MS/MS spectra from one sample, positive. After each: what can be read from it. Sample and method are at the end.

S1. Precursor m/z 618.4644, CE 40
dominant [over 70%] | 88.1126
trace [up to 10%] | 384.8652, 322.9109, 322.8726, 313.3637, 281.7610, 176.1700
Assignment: Low-mass fragments fit 88.1126 C5H14N+. Formula candidates: C37H65NO4P+ (score 0.11, explains 54%). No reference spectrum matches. It comes off at 270 s.

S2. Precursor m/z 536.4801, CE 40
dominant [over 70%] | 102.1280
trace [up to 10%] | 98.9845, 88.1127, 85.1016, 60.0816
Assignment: Formula candidates: C30H67NO4P+ (score 0.78, explains 93%). Under C30H67NO4P+: fragment formulas: 102.1280 C6H16N+, 98.9845 H4O4P+, 60.0816 C3H10N+. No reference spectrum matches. It comes off at 271 s.

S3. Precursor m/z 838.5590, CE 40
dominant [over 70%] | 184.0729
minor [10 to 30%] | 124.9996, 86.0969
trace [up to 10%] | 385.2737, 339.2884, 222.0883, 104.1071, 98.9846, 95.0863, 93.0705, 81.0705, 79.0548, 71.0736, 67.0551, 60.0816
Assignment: Ion formula probably C46H81NO10P+. Another ion of the same compound would help confirm this. Estimated probability 0.74. It comes off at 271 s.

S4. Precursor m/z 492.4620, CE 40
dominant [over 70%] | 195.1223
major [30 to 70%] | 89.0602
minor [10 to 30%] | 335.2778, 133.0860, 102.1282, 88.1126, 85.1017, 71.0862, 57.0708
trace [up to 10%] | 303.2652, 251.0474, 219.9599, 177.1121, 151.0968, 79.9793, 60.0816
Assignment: Ion formula probably C28H62NO5+. Class: Organooxygen compounds. Estimated probability 0.68. It comes off at 272 s.
Ranked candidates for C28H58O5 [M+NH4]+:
- 1-[2-[2-[2-(2-decoxyethoxy)ethoxy]ethoxy]ethoxy]decane, CCCCCCCCCCOCCOCCOCCOCCOCCCCCCCCCC (0.27)
- other (0.73)

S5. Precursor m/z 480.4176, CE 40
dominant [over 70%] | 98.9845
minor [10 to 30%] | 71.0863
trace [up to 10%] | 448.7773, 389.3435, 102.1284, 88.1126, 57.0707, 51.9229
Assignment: Peaks explained: 98.9845 H4O4P+, 71.0863 C5H11+. Ion formula probably C26H59NO4P+. Estimated probability 0.50. It comes off at 274 s.

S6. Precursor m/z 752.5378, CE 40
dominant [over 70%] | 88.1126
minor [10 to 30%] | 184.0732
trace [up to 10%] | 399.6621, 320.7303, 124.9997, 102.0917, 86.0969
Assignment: Low-mass fragments fit 88.1126 C5H14N+. Formula candidates: C46H75NO5P+ (score 0.08, explains 83%). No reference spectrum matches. It comes off at 275 s.

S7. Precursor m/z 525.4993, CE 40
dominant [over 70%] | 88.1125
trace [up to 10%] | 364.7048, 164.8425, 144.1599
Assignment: Low-mass fragments fit 88.1125 C5H14N+. Formula candidates: C32H65N2O3+ (score 0.72, explains 66%). If right, neutral C32H64N2O3, [M+H]+. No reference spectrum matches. It comes off at 277 s.

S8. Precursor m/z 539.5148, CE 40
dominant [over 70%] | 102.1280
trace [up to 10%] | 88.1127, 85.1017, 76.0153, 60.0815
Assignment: Low-mass fragments fit 102.1280 C6H16N+, 60.0815 C3H10N+. Formula candidates: C33H67N2O3+ (score 0.54, explains 100%). If right, neutral C33H66N2O3, [M+H]+. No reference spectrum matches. It comes off at 278 s.

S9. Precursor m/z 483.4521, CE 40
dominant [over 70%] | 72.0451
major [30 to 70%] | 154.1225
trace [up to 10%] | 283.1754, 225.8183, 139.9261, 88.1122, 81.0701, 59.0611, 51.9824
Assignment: Formula candidates: C29H59N2O3+ (score 0.68, explains 74%). If right, neutral C29H58N2O3, [M+H]+. Under C29H59N2O3+: fragment formulas: 154.1225 C9H16NO+, 72.0451 C3H6NO+, 59.0611 C2H7N2+. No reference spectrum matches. It comes off at 279 s.

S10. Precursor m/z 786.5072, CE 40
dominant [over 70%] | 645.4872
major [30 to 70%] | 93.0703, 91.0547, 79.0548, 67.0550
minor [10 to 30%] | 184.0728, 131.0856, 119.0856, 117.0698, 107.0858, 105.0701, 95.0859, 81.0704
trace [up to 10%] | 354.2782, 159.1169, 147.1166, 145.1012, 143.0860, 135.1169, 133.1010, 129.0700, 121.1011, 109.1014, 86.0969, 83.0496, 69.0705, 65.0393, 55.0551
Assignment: Peaks explained: 105.0701 C8H9+, 93.0703 C7H9+, 91.0547 C7H7+, 81.0704 C6H9+, 79.0548 C6H7+, 67.0550 C5H7+. The ion is C45H73NO8P+. Estimated probability 1.00. It comes off at 279 s.

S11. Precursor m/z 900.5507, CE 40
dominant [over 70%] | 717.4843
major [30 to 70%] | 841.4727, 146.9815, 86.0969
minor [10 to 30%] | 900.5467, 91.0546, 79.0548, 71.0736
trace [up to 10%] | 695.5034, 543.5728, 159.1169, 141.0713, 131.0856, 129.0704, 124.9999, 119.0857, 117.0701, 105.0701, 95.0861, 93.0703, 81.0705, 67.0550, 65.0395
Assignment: Likely the lipid PC 44:12 (C52H80NO8P, [M+Na]+). Estimated probability 0.75. It comes off at 280 s.

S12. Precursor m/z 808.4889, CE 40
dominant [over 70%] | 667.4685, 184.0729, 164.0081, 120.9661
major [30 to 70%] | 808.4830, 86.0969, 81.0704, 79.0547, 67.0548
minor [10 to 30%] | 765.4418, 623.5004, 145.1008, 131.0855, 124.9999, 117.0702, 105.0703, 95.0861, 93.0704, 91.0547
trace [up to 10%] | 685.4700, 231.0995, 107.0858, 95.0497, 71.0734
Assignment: Ion formula probably C45H72NNaO8P+. Estimated probability 0.82. It comes off at 281 s.

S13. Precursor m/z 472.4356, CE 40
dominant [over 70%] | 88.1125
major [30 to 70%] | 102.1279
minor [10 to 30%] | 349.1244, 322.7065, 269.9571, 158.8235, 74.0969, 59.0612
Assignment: Ion formula probably C28H58NO4+. This scan alone may not settle the call. Estimated probability 0.79. It comes off at 284 s.

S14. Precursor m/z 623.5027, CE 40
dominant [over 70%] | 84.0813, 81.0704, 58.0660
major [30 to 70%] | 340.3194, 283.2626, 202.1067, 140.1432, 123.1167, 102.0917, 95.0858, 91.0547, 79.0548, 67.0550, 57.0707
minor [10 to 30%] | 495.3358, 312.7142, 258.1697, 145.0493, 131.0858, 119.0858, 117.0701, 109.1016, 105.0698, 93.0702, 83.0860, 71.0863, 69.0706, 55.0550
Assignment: Low-mass fragments fit 91.0547 C7H7+, 84.0813 C5H10N+, 81.0704 C6H9+, 67.0550 C5H7+, 58.0660 C3H8N+. No formula scored well. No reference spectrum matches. The spectrum may be mixed. It comes off at 287 s.

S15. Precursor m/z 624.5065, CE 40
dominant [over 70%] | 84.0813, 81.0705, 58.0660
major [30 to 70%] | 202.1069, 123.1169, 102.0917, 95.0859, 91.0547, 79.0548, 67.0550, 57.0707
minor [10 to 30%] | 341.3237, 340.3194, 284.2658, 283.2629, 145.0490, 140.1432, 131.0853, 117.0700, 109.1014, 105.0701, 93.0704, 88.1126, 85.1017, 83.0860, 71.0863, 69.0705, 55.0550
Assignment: Low-mass fragments fit 84.0813 C5H10N+, 81.0705 C6H9+, 67.0550 C5H7+, 58.0660 C3H8N+, 57.0707 C4H9+. No formula scored well. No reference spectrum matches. It comes off at 289 s.

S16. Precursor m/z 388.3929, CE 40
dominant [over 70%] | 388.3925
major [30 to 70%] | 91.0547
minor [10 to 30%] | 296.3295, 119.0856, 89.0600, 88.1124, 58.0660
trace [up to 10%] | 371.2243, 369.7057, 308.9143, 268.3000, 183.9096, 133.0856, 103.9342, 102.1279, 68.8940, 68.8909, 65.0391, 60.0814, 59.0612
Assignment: Peaks explained: 119.0856 C9H11+, 91.0547 C7H7+, 58.0660 C3H8N+. [M]+ of C27H50N; probably N-Benzyldimethylstearyl ammonium, CCCCCCCCCCCCCCCCCC[N+](C)(C)Cc1ccccc1 or a near isomer. Estimated probability 0.80. The spectrum may be mixed. It comes off at 290 s.
Ranked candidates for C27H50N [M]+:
- N-Benzyldimethylstearyl ammonium, CCCCCCCCCCCCCCCCCC[N+](C)(C)Cc1ccccc1 (0.80)
- hexadecyl-dimethyl-(1-phenylpropan-2-yl)azanium, CCCCCCCCCCCCCCCC[N+](C)(C)C(C)Cc1ccccc1 (0.12)
- other (0.08)

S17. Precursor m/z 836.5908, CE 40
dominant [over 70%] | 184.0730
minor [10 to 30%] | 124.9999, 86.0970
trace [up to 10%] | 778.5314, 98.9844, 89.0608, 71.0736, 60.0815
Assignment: Low-mass fragments fit 86.0970 C5H12N+, 60.0815 C3H10N+. No formula scored well. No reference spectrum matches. It comes off at 291 s.

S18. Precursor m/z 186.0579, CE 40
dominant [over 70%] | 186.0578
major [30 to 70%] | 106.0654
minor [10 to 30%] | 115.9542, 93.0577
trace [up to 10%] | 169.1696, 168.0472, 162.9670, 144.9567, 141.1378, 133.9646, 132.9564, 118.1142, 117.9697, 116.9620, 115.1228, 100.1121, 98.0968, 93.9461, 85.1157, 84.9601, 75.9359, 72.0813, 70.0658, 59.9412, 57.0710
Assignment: Mass differences fit H2O to 168.0472. Ion formula probably C8H12NO2S+. This spectrum alone may not be enough to confirm it. Estimated probability 0.72. It comes off at 296 s.

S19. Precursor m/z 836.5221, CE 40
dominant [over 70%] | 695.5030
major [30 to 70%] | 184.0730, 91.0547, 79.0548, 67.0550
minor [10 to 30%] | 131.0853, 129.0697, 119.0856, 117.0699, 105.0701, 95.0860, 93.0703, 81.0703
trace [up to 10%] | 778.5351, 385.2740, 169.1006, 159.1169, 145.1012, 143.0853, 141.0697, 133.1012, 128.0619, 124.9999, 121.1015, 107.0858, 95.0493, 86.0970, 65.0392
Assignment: Mass differences fit C2H8NO4P to 695.5030. The ion is C49H75NO8P+. Class: Glycerophospholipids. This scan alone may not settle the call. Estimated probability 0.98. It comes off at 297 s.

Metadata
Species: Mus musculus
Acquired on: Thermo Q Exactive Plus Orbitrap
This injection: material: heart; genotype: Fgf21 floxed control (wild type); treatment: sham surgery (control); method: positive ion mode, reversed phase C18; time: 3 days post-surgery; surgery: Sham
Study: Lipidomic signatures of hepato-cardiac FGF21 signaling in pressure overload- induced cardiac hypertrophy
